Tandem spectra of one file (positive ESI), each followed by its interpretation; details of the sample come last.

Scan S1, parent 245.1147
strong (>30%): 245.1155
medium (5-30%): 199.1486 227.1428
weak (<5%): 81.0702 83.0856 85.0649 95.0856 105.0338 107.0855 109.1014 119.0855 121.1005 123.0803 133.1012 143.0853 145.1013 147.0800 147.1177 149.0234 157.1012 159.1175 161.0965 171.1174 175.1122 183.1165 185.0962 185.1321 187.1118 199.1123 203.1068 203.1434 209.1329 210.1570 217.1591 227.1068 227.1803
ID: Ion C13H18NaO3+, likely [M+Na]+ of C13H18O3; structure open. Another ion of the same compound would help confirm this. Confidence 0.75. It comes off at 9.1 min.
Assigned peaks: m/z 81.0702 C6H9+ (C7H9NaO3 lost); m/z 83.0856 C6H11+ (C7H7NaO3 lost); m/z 85.0649 C5H9O+ (C8H9NaO2 lost); m/z 95.0856 C7H11+ (C6H7NaO3 lost); m/z 105.0338 C7H5O+ (C6H13NaO2 lost); m/z 107.0855 C8H11+ (C5H7NaO3 lost); m/z 109.1014 C8H13+ (C5H5NaO3 lost); m/z 119.0855 C9H11+ (C4H7NaO3 lost); m/z 121.1005 C9H13+ (C4H5NaO3 lost); m/z 123.0803 C8H11O+ (C5H7NaO2 lost); m/z 133.1012 C10H13+ (C3H5NaO3 lost); m/z 143.0853 C11H11+ (C2H7NaO3 lost); m/z 145.1013 C11H13+ (C2H5NaO3 lost); m/z 147.0800 C10H11O+ (C3H7NaO2 lost); m/z 147.1177 C11H15+ (C2H3NaO3 lost); m/z 157.1012 C12H13+ (CH5NaO3 lost); m/z 159.1175 C12H15+ (CH3NaO3 lost); m/z 161.0965 C11H13O+ (C2H5NaO2 lost); m/z 171.1174 C13H15+ (H3NaO3 lost); m/z 175.1122 C12H15O+ (CH3NaO2 lost); m/z 185.0962 C13H13O+ (H5NaO2 lost); m/z 187.1118 C13H15O+ (H3NaO2 lost); m/z 203.1068 C13H15O2+ (H3NaO lost); m/z 245.1155 precursor

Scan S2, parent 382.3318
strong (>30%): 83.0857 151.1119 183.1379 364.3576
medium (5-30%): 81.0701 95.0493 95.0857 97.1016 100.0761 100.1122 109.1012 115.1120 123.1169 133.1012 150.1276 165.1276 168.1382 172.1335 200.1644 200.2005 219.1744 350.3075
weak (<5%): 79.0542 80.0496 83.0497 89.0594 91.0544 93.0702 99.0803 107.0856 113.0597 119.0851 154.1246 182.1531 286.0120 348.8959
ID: Ion C23H44NO3+, likely [M+H]+ of C23H43NO3; structure open. Confidence 0.84. It comes off at 11.4 min.
Assigned peaks: m/z 79.0542 C6H7+; m/z 81.0701 C6H9+; m/z 83.0857 C6H11+; m/z 91.0544 C7H7+; m/z 93.0702 C7H9+; m/z 95.0493 C6H7O+; m/z 95.0857 C7H11+; m/z 97.1016 C7H13+; m/z 100.0761 C5H10NO+; m/z 100.1122 C6H14N+; m/z 107.0856 C8H11+; m/z 109.1012 C8H13+; m/z 113.0597 C6H9O2+; m/z 115.1120 C7H15O+; m/z 123.1169 C9H15+; m/z 133.1012 C10H13+; m/z 150.1276 C10H16N+; m/z 151.1119 C10H15O+; m/z 165.1276 C11H17O+; m/z 168.1382 C10H18NO+; m/z 172.1335 C9H18NO2+; m/z 183.1379 C11H19O2+ (C12H25NO lost); m/z 200.1644 C11H22NO2+ (C12H22O lost); m/z 200.2005 C12H26NO+ (C11H18O2 lost)

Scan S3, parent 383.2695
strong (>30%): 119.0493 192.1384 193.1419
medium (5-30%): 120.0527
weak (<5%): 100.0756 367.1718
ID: [2M+H]+ of C12H17NO, probably DEET, CCN(CC)C(=O)c1cccc(C)c1. Class: Benzene and substituted derivatives. Another ion of the same compound would help confirm this. Confidence 0.81. It comes off at 8.0 min.
Assigned peaks: m/z 119.0493 C8H7O+ (*C(=O)c1cccc(C)c1); m/z 192.1384 C12H18NO+ (C12H17NO lost)

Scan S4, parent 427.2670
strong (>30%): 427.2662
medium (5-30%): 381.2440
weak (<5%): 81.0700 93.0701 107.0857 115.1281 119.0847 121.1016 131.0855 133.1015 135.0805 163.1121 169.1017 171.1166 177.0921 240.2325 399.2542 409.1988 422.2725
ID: Composition C21H40NaO7+; not identified further. Another ion of the same compound would help confirm this. It comes off at 8.6 min.

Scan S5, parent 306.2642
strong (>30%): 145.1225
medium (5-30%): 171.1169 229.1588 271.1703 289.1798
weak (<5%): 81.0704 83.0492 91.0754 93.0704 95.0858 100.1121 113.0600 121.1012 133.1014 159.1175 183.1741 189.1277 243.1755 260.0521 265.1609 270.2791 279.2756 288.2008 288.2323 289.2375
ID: Tentative composition C16H36NO4+. Confidence 0.89. It comes off at 9.5 min.
Assigned peaks: m/z 95.0858 C7H11+; m/z 145.1225 C8H17O2+ (C8H19NO2 lost); m/z 289.2375 C16H33O4+ (NH3 lost)

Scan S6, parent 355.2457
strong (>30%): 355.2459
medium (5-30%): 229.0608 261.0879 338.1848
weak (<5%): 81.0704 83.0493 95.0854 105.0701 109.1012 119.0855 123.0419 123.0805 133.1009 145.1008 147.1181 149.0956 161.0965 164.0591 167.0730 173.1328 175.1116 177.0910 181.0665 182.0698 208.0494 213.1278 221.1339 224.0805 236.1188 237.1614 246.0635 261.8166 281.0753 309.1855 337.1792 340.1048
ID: Composition C18H36NaO5+; not identified further. Another ion of the same compound would help confirm this. It comes off at 9.0 min.

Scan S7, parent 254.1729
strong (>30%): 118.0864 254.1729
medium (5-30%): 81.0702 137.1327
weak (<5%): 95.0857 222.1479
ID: Formula candidates: C12H25NNaO3+, score 0.17. Low-mass fragments fit 118.0864 C5H12NO2+. It comes off at 6.9 min.

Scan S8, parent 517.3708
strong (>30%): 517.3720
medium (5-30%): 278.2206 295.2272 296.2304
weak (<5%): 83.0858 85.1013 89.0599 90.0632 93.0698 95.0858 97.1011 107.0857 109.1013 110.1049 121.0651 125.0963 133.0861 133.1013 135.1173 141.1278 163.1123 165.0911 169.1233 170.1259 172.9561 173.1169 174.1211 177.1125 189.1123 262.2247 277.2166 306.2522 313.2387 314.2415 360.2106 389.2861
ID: Tentative composition C26H54NaO8+. Another ion of the same compound would help confirm this. It comes off at 11.0 min.

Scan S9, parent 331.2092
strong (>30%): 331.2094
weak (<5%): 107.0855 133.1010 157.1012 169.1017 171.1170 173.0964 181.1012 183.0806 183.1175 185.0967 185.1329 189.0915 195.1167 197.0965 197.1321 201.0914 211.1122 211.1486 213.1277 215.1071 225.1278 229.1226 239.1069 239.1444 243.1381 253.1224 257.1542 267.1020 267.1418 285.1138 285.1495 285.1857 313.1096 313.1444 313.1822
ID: Composition C15H32NaO6+; not identified further. Another ion of the same compound would help confirm this. It comes off at 5.7 min.

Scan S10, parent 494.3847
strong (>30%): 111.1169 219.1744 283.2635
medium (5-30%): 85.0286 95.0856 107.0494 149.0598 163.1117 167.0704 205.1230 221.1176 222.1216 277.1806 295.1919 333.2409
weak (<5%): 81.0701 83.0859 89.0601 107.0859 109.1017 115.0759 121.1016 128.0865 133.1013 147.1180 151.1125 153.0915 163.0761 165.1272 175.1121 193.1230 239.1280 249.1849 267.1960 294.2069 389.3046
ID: Tentative composition C29H52NO5+. Confidence 0.64. It comes off at 11.5 min.
Assigned peaks: m/z 85.0286 C4H5O2+; m/z 95.0856 C7H11+; m/z 107.0494 C7H7O+; m/z 107.0859 C8H11+; m/z 111.1169 C8H15+; m/z 121.1016 C9H13+; m/z 149.0598 C9H9O2+; m/z 163.1117 C11H15O+; m/z 167.0704 C9H11O3+; m/z 175.1121 C12H15O+; m/z 193.1230 C12H17O2+; m/z 205.1230 C13H17O2+; m/z 219.1744 C15H23O+; m/z 221.1176 C13H17O3+; m/z 277.1806 C17H25O3+; m/z 283.2635 C18H35O2+

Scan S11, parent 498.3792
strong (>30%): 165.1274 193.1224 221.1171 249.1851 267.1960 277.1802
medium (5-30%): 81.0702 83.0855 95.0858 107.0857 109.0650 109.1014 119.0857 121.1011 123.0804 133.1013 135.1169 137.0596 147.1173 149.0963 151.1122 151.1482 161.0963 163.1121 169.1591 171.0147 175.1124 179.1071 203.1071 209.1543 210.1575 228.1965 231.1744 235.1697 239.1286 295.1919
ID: Tentative composition C28H52NO6+. Confidence 0.77. It comes off at 11.3 min.
Assigned peaks: m/z 81.0702 C6H9+; m/z 83.0855 C6H11+; m/z 95.0858 C7H11+; m/z 107.0857 C8H11+; m/z 109.0650 C7H9O+; m/z 109.1014 C8H13+; m/z 119.0857 C9H11+; m/z 121.1011 C9H13+; m/z 123.0804 C8H11O+; m/z 133.1013 C10H13+; m/z 135.1169 C10H15+; m/z 137.0596 C8H9O2+; m/z 147.1173 C11H15+; m/z 149.0963 C10H13O+; m/z 151.1122 C10H15O+; m/z 151.1482 C11H19+; m/z 161.0963 C11H13O+; m/z 163.1121 C11H15O+; m/z 165.1274 C11H17O+; m/z 169.1591 C11H21O+; m/z 175.1124 C12H15O+; m/z 179.1071 C11H15O2+; m/z 193.1224 C12H17O2+; m/z 203.1071 C13H15O2+; m/z 209.1543 C13H21O2+; m/z 221.1171 C13H17O3+; m/z 228.1965 C13H26NO2+; m/z 231.1744 C16H23O+; m/z 235.1697 C15H23O2+; m/z 239.1286 C13H19O4+; m/z 249.1851 C16H25O2+; m/z 267.1960 C16H27O3+

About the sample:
Source given for the study: environmental samples
Instrument: Q Exactive
Study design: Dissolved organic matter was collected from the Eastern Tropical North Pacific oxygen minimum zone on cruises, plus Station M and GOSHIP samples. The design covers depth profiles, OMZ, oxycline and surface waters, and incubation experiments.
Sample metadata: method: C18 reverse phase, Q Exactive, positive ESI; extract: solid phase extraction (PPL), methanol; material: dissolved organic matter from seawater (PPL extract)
Project: Lab ETNP 2017 and 2018
